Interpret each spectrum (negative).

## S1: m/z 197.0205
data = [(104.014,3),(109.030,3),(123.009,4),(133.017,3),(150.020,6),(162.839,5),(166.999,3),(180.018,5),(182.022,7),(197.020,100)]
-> The ion is C7H5N2O5-. Estimated probability 0.99. CE 27.5.
Peak formulas, by exact mass: 109.030 = C6H5O2- loss of CN2O3; 180.018 = C7H4N2O4-•; 197.020 = C7H5N2O5- (precursor)

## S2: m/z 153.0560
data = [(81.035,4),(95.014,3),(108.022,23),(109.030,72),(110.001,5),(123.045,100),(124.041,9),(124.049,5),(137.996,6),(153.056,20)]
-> [M-H]- of C8H10O3; best candidate, uncertain: Hydroxytyrosol, OCCc1ccc(O)c(O)c1. Likely class: Phenols. Estimated probability 0.66. CE 27.5.
Chance of each structure for C8H10O3 [M-H]-: 66% Hydroxytyrosol, OCCc1ccc(O)c(O)c1; 6% 5-hydroxy-2-oxabicyclo[3.3.1]non-7-en-6-one, O=C1C=CC2CC1(O)CCO2; 4% 4-hydroxy-4-(2-hydroxyethyl)cyclohexa-2,5-dien-1-one, O=C1C=CC(O)(CCO)C=C1; 24% other
Peak formulas, by exact mass: 81.035 = C5H5O- loss of C3H4O2; 108.022 = C6H4O2-•; 109.030 = C6H5O2- loss of C2H4O; 123.045 = C7H7O2- loss of CH2O; 153.056 = C8H9O3- (precursor)

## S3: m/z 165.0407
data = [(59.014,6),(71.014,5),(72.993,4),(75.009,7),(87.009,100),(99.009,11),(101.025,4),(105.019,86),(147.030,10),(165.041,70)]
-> Best ion formula, uncertain: C5H9O6-. This spectrum alone may not be enough to confirm it. Estimated probability 0.60. CE 27.5.
Peak formulas, by exact mass: 59.014 = C2H3O2-; 71.014 = C3H3O2- loss of C2H6O4; 75.009 = C2H3O3- loss of C3H6O3; 87.009 = C3H3O3- loss of C2H6O3; 99.009 = C4H3O3- loss of CH6O3; 105.019 = C3H5O4- loss of C2H4O2; 147.030 = C5H7O5- loss of H2O; 165.041 = C5H9O6- (precursor)

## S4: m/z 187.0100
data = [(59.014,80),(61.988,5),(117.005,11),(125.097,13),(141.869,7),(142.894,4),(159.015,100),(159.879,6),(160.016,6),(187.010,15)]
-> Losses from the precursor: CO to 159.015. CE 27.5.

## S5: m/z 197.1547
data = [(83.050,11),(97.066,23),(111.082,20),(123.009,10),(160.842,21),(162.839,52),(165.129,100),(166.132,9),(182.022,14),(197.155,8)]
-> Tentatively the lipid FA 11:1 methyl ester (C12H22O2, [M-H]-). Estimated probability 0.69. CE 27.5.
Peak formulas, by exact mass: 83.050 = C5H7O-; 97.066 = C6H9O-; 111.082 = C7H11O- loss of C5H10O; 165.129 = C11H17O- loss of CH4O; 197.155 = C12H21O2- (precursor)

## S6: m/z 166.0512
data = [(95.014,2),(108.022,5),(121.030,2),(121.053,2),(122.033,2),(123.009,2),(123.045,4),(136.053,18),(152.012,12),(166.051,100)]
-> Likely formula C8H9NO3 ([M-H]-, ion C8H8NO3-). CE 27.5.

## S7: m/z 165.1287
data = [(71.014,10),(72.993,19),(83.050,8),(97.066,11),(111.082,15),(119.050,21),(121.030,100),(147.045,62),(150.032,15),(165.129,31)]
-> Likely formula C11H18O ([M-H]-, ion C11H17O-). Much of the strong signal is not assigned to this ion. CE 27.5.

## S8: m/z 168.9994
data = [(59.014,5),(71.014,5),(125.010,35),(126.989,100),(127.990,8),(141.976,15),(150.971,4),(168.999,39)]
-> Probably not a sample metabolite as such: magnesium adduct ion, MgC5H5O5-. Estimated probability 0.58. CE 27.5.

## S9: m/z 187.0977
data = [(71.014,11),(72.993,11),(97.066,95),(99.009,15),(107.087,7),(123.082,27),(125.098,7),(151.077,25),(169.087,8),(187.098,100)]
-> Tentatively the lipid FA 9:1;O2 (C9H16O4, [M-H]-). Estimated probability 0.58. CE 27.5.
Peak formulas, by exact mass: 71.014 = C3H3O2-; 72.993 = C2HO3-; 97.066 = C6H9O- loss of C3H6O3; 99.009 = C4H3O3- loss of C5H12O; 107.087 = C8H11- loss of CH4O4; 123.082 = C8H11O- loss of CH2O2 + H2O; 125.098 = C8H13O- loss of CH2O3; 151.077 = C9H11O2- loss of 2 H2O; 169.087 = C9H13O3- loss of H2O; 187.098 = C9H15O4- (precursor)

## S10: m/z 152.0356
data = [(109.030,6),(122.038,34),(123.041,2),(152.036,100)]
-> The ion is C7H6NO3-. CE 27.5.

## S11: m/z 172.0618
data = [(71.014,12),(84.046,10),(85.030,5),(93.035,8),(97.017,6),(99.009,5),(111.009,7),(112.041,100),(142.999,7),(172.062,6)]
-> Best ion formula, uncertain: C7H10NO4-. Estimated probability 0.70. CE 27.5.
Peak formulas, by exact mass: 71.014 = C3H3O2-; 84.046 = C4H6NO- loss of C3H4O3; 85.030 = C4H5O2- loss of C3H5NO2; 93.035 = C6H5O- loss of CH5NO3; 99.009 = C4H3O3- loss of C3H7NO; 111.009 = C5H3O3- loss of C2H7NO; 112.041 = C5H6NO2- loss of C2H4O2; 172.062 = C7H10NO4- (precursor)

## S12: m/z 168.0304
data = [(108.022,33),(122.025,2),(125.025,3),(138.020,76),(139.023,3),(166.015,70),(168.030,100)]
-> [M-H]- of C7H7NO4; best candidate, uncertain: 2-(hydroxymethyl)-4-nitrophenol, O=[N+]([O-])c1ccc(O)c(CO)c1. Estimated probability 0.54. CE 27.5.
Chance of each structure for C7H7NO4 [M-H]-: 54% 2-(hydroxymethyl)-4-nitrophenol, O=[N+]([O-])c1ccc(O)c(CO)c1; 46% other
Peak formulas, by exact mass: 108.022 = C6H4O2-•; 125.025 = C6H5O3- loss of HNCO; 138.020 = C6H4NO3- loss of CH2O; 168.030 = C7H6NO4- (precursor)

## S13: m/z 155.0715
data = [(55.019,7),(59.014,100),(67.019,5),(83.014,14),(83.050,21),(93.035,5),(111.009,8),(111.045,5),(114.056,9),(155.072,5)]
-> Likely formula C8H12O3 ([M-H]-, ion C8H11O3-). Estimated probability 0.84. CE 27.5.
Peak formulas, by exact mass: 55.019 = C3H3O-; 59.014 = C2H3O2- loss of C6H8O; 67.019 = C4H3O- loss of C4H8O2; 83.014 = C4H3O2- loss of C4H8O; 83.050 = C5H7O- loss of C3H4O2; 93.035 = C6H5O- loss of C2H6O2; 111.009 = C5H3O3- loss of C3H8; 111.045 = C6H7O2- loss of C2H4O; 155.072 = C8H11O3- (precursor)

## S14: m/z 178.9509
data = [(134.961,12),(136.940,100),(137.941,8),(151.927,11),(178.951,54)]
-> Reads as inorganic or metal-containing ion. Estimated probability 0.80. CE 27.5.

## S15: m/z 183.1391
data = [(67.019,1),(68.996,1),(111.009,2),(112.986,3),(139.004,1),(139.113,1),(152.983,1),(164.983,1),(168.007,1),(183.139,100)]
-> The ion is C11H19O2-. CE 27.5.

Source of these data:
Organism listed for the study: Quercus aliena var. acutiserrata
Mass spectrometer: Q Exactive
Project: Reference metabolome of Quercus aliena var. acutiserrata, several tissues, redundant spectra removed
